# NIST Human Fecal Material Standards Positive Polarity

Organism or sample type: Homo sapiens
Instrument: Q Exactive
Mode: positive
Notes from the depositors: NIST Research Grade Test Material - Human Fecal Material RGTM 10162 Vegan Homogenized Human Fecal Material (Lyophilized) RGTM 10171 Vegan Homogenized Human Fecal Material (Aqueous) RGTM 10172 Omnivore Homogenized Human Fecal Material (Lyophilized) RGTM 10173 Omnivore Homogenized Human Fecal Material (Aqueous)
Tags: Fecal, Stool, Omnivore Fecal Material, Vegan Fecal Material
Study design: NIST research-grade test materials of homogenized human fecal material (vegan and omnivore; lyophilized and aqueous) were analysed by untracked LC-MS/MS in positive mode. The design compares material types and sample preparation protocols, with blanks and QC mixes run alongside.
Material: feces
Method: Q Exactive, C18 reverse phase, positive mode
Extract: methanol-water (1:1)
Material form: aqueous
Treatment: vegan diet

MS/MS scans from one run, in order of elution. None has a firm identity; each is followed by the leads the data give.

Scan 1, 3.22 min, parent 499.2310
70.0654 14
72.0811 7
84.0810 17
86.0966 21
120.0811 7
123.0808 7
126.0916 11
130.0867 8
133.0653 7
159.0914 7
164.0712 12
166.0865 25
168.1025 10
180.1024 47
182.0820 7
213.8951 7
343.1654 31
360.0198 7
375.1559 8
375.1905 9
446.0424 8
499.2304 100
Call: Low-mass fragments fit 168.1025 C9H14NO2+, 130.0867 C6H12NO2+, 126.0916 C7H12NO+, 123.0808 C8H11O+, 120.0811 C8H10N+, 86.0966 C5H12N+, 84.0810 C5H10N+, 72.0811 C4H10N+, 70.0654 C4H8N+. Often a marker: 120.0811 (phenylalanine immonium), 86.0966 (leucine or isoleucine immonium), 84.0810 (lysine or pipecolate immonium); isomers are possible. No formula scored well. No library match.

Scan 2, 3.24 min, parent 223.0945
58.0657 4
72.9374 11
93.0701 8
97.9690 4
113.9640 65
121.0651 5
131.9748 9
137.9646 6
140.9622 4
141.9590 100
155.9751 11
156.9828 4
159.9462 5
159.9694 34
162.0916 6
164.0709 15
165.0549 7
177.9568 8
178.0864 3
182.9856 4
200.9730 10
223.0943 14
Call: Best ion formula, uncertain: C10H16NaO4+. The call may need more than this one scan. Some main peaks are unassigned, so the spectrum may be mixed.

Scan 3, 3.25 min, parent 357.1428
55.0548 4
69.0703 4 C5H9+
72.0811 7 C4H10N+
81.0702 3
83.0858 3
84.0810 4
86.0966 11 C5H12N+
89.0599 10
119.0857 4 C9H11+
133.0650 4
133.0863 7
144.0813 3
185.1654 9
281.1263 37 C15H18N2NaO2+ (C2H4O3 lost)
282.1295 7
299.1366 3
325.1163 100 C16H18N2NaO4+ (CH4O lost)
326.1197 21
327.1681 4
341.1835 4
342.1711 4
357.1429 33 precursor
Call: Likely formula C17H22N2O5 ([M+Na]+, ion C17H22N2NaO5+). This scan alone may not settle the call.

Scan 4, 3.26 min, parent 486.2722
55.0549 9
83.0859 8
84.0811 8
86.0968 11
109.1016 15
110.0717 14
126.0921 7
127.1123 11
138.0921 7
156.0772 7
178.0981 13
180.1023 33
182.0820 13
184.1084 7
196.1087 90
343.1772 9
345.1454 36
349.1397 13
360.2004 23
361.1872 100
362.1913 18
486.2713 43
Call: Low-mass fragments fit 156.0772 C6H10N3O2+, 138.0921 C8H12NO+, 127.1123 C8H15O+, 126.0921 C7H12NO+, 110.0717 C5H8N3+, 109.1016 C8H13+, 86.0968 C5H12N+, 84.0811 C5H10N+, 83.0859 C6H11+, 55.0549 C4H7+. No formula scored well. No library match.

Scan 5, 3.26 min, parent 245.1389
67.0546 11 C5H7+ (C7H14O5 lost)
83.0494 12 C5H7O+ (C7H14O4 lost)
85.0286 7 C4H5O2+ (C8H16O3 lost)
86.0966 7
97.0650 6 C6H9O+ (C6H12O4 lost)
109.1013 11 C8H13+ (C4H8O5 lost)
111.0443 36 C6H7O2+ (C6H14O3 lost)
111.0806 10 C7H11O+ (C5H10O4 lost)
121.1016 9 C9H13+ (C3H8O5 lost)
124.0873 100
126.1282 6
135.1171 9 C10H15+ (C2H6O5 lost)
145.1014 9 C11H13+ (CH8O5 lost)
147.1172 8 C11H15+ (CH6O5 lost)
153.1277 15 C10H17O+ (C2H4O4 lost)
163.1120 32 C11H15O+ (CH6O4 lost)
173.0967 7 C12H13O+ (H8O4 lost)
181.1226 44 C11H17O2+ (CH2O2 + H2O lost)
191.1072 51 C12H15O2+ (3 H2O lost)
209.1178 15 C12H17O3+ (2 H2O lost)
227.1280 31 C12H19O4+ (H2O lost)
228.1313 6
Call: Likely formula C12H20O5 ([M+H]+, ion C12H21O5+).
Possible structures for C12H20O5 [M+H]+ (probability): 4-Oxododecanedioic acid, O=C(O)CCCCCCCC(=O)CCC(=O)O 0.18; not listed 0.82

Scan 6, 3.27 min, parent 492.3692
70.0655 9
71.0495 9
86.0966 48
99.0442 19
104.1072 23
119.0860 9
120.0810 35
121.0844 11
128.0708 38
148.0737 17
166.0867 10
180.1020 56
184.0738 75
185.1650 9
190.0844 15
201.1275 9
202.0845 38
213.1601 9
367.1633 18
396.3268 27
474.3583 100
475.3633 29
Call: Losses from the precursor: H2O to 474.3583. Low-mass fragments fit 166.0867 C9H12NO2+, 128.0708 C6H10NO2+, 120.0810 C8H10N+, 119.0860 C9H11+, 104.1072 C5H14NO+, 99.0442 C5H7O2+, 86.0966 C5H12N+, 71.0495 C4H7O+, 70.0655 C4H8N+. Often a marker: 120.0810 (phenylalanine immonium), 104.1072 (choline); isomers are possible. No formula scored well. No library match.

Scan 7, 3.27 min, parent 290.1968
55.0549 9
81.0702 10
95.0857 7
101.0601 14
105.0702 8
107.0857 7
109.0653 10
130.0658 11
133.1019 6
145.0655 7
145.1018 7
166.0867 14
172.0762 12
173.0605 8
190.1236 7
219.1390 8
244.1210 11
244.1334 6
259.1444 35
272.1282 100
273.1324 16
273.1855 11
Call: Low-mass fragments fit 101.0601 C5H9O2+, 95.0857 C7H11+, 81.0702 C6H9+, 55.0549 C4H7+. No formula scored well. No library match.

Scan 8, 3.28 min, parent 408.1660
170.0604 3
180.1023 6 C10H14NO2+
271.0968 7 C16H15O4+ (C4H11NO4 lost)
281.0811 11 C17H13O4+ (C3H13NO4 lost)
283.0971 3
313.1074 53 C18H17O5+ (C2H9NO3 lost)
314.1107 12
355.1180 100 C20H19O6+ (2 H2O + NH3 lost)
356.1213 25
357.1248 2
373.1286 17 C20H21O7+ (H2O + NH3 lost)
374.1319 5
Call: [M+NH4]+ of C20H22O8; best candidate, uncertain: COc1cc(CCC(=O)O)cc(-c2cc(CCC(=O)O)cc(OC)c2O)c1O.
Possible structures for C20H22O8 [M+NH4]+ (probability): COc1cc(CCC(=O)O)cc(-c2cc(CCC(=O)O)cc(OC)c2O)c1O 0.64; not listed 0.36

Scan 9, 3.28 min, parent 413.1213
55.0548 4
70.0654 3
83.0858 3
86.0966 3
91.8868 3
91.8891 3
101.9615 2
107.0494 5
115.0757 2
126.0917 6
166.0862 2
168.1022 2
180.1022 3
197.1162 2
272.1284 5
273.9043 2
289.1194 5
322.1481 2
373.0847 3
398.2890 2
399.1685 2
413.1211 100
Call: Low-mass fragments fit 126.0917 C7H12NO+, 115.0757 C6H11O2+, 107.0494 C7H7O+, 86.0966 C5H12N+, 83.0858 C6H11+, 70.0654 C4H8N+, 55.0548 C4H7+. Often a marker: 86.0966 (leucine or isoleucine immonium), 70.0654 (proline immonium); isomers are possible. No formula scored well. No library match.

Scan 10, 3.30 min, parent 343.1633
89.0598 1
107.0857 1
121.1015 1 C9H13+
131.0858 1
133.0863 1
148.0737 4 C7H11NNaO+ (C10H13NO3 lost)
202.0845 15 C10H13NNaO2+ (C7H11NO2 lost)
218.0790 1
289.1797 1
291.1961 1
297.1579 4 C16H22N2NaO2+ (CH2O2 lost)
315.1684 6 C16H24N2NaO3+ (CO lost)
316.1717 1
325.1526 2 C17H22N2NaO3+ (H2O lost)
326.1558 1
327.1682 5
343.1632 100 precursor
Call: Likely formula C17H24N2O4 ([M+Na]+, ion C17H24N2NaO4+).

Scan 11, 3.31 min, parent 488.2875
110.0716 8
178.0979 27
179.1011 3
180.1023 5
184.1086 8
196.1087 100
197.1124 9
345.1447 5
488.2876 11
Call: Low-mass fragments fit 110.0716 C5H8N3+. Ranked ion formulas (unconfirmed): C25H38N5O5+ 0.30. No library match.

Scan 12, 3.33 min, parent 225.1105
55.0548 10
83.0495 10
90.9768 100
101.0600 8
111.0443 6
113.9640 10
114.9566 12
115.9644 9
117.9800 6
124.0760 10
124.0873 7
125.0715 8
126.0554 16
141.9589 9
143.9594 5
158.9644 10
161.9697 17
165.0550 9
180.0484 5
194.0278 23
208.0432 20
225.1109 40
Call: Low-mass fragments fit 124.0873 C6H10N3+, 111.0443 C6H7O2+, 101.0600 C5H9O2+, 83.0495 C5H7O+, 55.0548 C4H7+. No formula scored well. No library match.

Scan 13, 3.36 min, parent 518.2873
55.0548 13 C4H7+
83.0858 10 C6H11+
86.0966 15 C5H12N+
89.0599 29 C4H9O2+
101.0599 12 C5H9O2+
104.1072 100 C5H14NO+
105.1104 8
126.0918 19 C7H12NO+
133.0863 20 C6H13O3+
146.9823 20 C2H5NaO4P+
166.0866 40 C9H12NO2+
168.1017 7 C9H14NO2+
180.1023 57 C10H14NO2+
196.0976 11 C10H14NO3+
196.1082 8
303.1706 19 C13H29NaO4P+
335.2202 23 C18H32NaO4+ (C5H14NO4P lost)
357.1805 14 C16H31NaO5P+ (C7H15NO3 lost)
375.1917 62 C16H33NaO6P+ (C7H13NO2 lost)
376.1945 14
500.2761 51 C23H44NNaO7P+ (H2O lost)
501.2800 20
Call: Best ion formula, uncertain: C23H46NNaO8P+. Another ion of the same compound would help confirm this.

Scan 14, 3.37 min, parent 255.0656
81.0702 1
83.0857 1
95.0492 2
107.0493 4 C7H7O+ (C8H4O3 lost)
116.9722 1
123.0443 16 C7H7O2+ (C8H4O2 lost)
126.0915 1
135.0446 2 C8H7O2+ (C7H4O2 lost)
137.0239 4 C7H5O3+ (C8H6O lost)
145.0286 1
163.0391 9 C9H7O3+ (C6H4O lost)
175.1492 1
182.0968 2
193.1593 1
199.0760 4 C13H11O2+ (C2O2 lost)
210.0919 1
219.1383 1
227.0706 2 C14H11O3+ (CO lost)
228.1024 3
232.0478 1
255.0655 100 precursor
Call: [M+H]+ of C15H10O4; a weak lead is Hispidol, O=C1C(=Cc2ccc(O)cc2)Oc2cc(O)ccc21 or something close to it.
Possible structures for C15H10O4 [M+H]+ (probability): Hispidol, O=C1C(=Cc2ccc(O)cc2)Oc2cc(O)ccc21 0.15; Daidzein, O=c1c(-c2ccc(O)cc2)coc2cc(O)ccc12 0.03; not listed 0.82

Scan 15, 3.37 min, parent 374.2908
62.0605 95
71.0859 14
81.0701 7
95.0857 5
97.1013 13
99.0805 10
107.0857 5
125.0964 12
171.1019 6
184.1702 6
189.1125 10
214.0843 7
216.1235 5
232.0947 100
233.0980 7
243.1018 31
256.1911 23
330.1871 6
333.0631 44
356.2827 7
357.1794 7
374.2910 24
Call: Best ion formula, uncertain: C20H40NO5+.

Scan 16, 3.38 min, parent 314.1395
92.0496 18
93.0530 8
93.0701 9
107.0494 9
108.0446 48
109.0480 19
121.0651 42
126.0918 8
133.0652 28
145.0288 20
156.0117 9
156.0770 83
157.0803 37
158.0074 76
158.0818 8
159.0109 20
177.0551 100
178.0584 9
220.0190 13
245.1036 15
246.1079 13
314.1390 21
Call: [M+H]+ of C18H19NO4; best candidate, uncertain: feruloyltyramine, COc1cc(C=CC(=O)NCCc2ccc(O)cc2)ccc1O.

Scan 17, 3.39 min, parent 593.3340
55.0548 2
83.0857 2
126.0918 3
164.0709 2
166.0866 3
180.1024 4 C10H14NO2+
271.1446 3
285.1600 8 C17H21N2O2+
301.1553 2
343.1658 38 C19H23N2O4+
344.1733 100 C19H24N2O4+•
345.1781 26
346.1833 3
468.2501 10 C26H34N3O5+ (C7H11NO lost)
469.2560 6
470.2635 2
593.3339 7 precursor
Call: Likely formula C33H44N4O6 ([M+H]+, ion C33H45N4O6+).
Possible structures for C33H44N4O6 [M+H]+ (probability): CCC1=C(C)C(Cc2[nH]c(C=C3N=C(CC4NC(=O)C(C)C4CC)C(C)=C3CCC(=O)O)c(CCC(=O)O)c2C)NC1=O (in silico) 0.16; not listed 0.84

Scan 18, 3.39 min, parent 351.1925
55.0548 3
83.0857 4
91.8886 3
122.0968 36 C8H12N+
123.1002 5
126.0918 11 C7H12NO+
148.0761 3
164.0710 3
164.1074 10 C10H14NO+ (C8H13NO4 lost)
166.0866 12 C9H12NO2+ (C9H15NO3 lost)
166.1230 14 C10H16NO+ (C8H11NO4 lost)
180.1023 10 C10H14NO2+ (C8H13NO3 lost)
182.1181 100 C10H16NO2+ (C8H11NO3 lost)
183.1216 12
208.1338 5 C12H18NO2+ (C6H9NO3 lost)
226.1074 3
226.1441 31 C12H20NO3+ (C6H7NO2 lost)
227.1477 4
247.1810 21 C15H23N2O+ (C3H4O4 lost)
248.1844 4
307.2019 12 C17H27N2O3+ (CO2 lost)
308.2055 3
Call: Best ion formula, uncertain: C18H27N2O5+. This scan alone may not settle the call.

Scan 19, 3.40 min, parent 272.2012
81.0701 2 C6H9+ (C12H17NO lost)
86.0966 5 C5H12N+ (C13H14O lost)
95.0856 2 C7H11+ (C11H15NO lost)
105.0701 2 C8H9+ (C10H17NO lost)
107.0494 2 C7H7O+ (C11H19N lost)
121.0651 5 C8H9O+ (C10H17N lost)
123.0812 2 C8H11O+ (C10H15N lost)
126.1280 2 C8H16N+ (C10H10O lost)
131.0857 2 C10H11+ (C8H15NO lost)
132.1023 2
135.0809 4 C9H11O+ (C9H15N lost)
147.0809 3 C10H11O+ (C8H15N lost)
173.1331 4 C13H17+ (C5H9NO lost)
182.0971 11
201.1281 4 C14H17O+ (C4H9N lost)
210.0918 4
213.1281 2 C15H17O+ (C3H9N lost)
215.1434 9 C15H19O+ (C3H7N lost)
219.1383 7
228.1023 8
237.1488 3
272.2012 100 precursor
Call: Ion formula C18H26NO+; adduct and structure open.

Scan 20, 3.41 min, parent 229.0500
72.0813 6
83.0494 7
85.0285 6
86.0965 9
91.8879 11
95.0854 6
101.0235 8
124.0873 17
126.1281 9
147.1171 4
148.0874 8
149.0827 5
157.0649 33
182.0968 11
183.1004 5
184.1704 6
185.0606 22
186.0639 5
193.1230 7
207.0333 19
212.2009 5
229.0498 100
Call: Losses from the precursor: CO2 to 185.0606. Low-mass fragments fit 149.0827 C7H9N4+, 148.0874 C8H10N3+, 124.0873 C6H10N3+, 72.0813 C4H10N+. No formula scored well. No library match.

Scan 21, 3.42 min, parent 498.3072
81.0702 11 C6H9+
91.8865 14
91.8891 13
95.0857 11 C7H11+
110.0715 11
120.0812 12
134.0606 20
146.0605 50
147.0636 10
150.0917 12 C9H12NO+
160.0761 29 C10H10NO+
166.0863 11 C9H12NO2+
168.1021 26 C9H14NO2+
180.1020 55 C10H14NO2+
184.0739 24 C9H12O4+•
188.0711 62 C11H10NO2+
206.0817 100 C11H12NO3+
207.0850 12
227.1434 16 C16H19O+
325.1800 14
399.3455 15
445.2597 28 C26H37O6+ (2 H2O + NH3 lost)
Call: Best ion formula, uncertain: C26H44NO8+. This scan alone may not settle the call.

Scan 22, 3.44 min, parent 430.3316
81.0337 2 C5H5O+
81.0701 1
89.0598 4
97.1014 1
100.0758 4 C5H10NO+
107.0857 2 C8H11+
109.1014 1
120.0658 1
121.1015 1 C9H13+
128.0709 30 C6H10NO2+
129.0743 1
133.0863 3
133.1018 1 C10H13+
140.1075 2 C8H14NO+
147.1170 1 C11H15+
161.1326 4 C12H17+
193.1228 2 C12H17O2+
204.1055 1
255.2111 3 C19H27+ (C8H17NO3 lost)
273.2213 2 C19H29O+ (C8H15NO2 lost)
414.2313 1
430.3320 100 precursor
Call: Likely formula C27H43NO3 ([M+H]+, ion C27H44NO3+).
